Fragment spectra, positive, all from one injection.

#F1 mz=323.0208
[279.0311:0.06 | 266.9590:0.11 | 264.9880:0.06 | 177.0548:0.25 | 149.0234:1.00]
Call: Mass differences fit C4H8 to 266.9590. Ranked ion formulas (unconfirmed): C8H12N4O6PS+, score 0.17. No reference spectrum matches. Elutes at 5.0 min.

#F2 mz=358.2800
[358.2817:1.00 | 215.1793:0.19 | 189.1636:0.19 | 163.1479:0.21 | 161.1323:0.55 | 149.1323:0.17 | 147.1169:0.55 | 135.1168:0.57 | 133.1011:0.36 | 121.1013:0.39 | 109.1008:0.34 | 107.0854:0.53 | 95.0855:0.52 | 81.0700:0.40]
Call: Small ions: 149.1323 C11H17+, 147.1169 C11H15+, 135.1168 C10H15+, 133.1011 C10H13+, 121.1013 C9H13+, 109.1008 C8H13+, 107.0854 C8H11+, 95.0855 C7H11+, 81.0700 C6H9+. Formula: undetermined. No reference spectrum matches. Elutes at 5.0 min.

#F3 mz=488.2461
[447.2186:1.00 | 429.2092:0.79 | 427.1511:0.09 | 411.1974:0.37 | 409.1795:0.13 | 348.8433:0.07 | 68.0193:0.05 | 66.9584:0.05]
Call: Ranked ion formulas (unconfirmed): C27H38NO5S+, score 0.30. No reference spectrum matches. Elutes at 5.1 min.

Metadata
Source: Rattus norvegicus
Acquired on: Q Exactive
Preparation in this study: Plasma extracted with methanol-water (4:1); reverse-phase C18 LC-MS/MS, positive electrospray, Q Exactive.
This injection: strain: Sprague-Dawley; latitude and longitude as deposited: 40.10 N, 102.50 W; treatment: prebiotic diet; method: C18 reverse phase, positive mode, Q Exactive; light cycle: normal light-dark; material: blood plasma; time: day 60; extract: methanol-water (4:1)
Study: ONR Primary - Rat - plasma
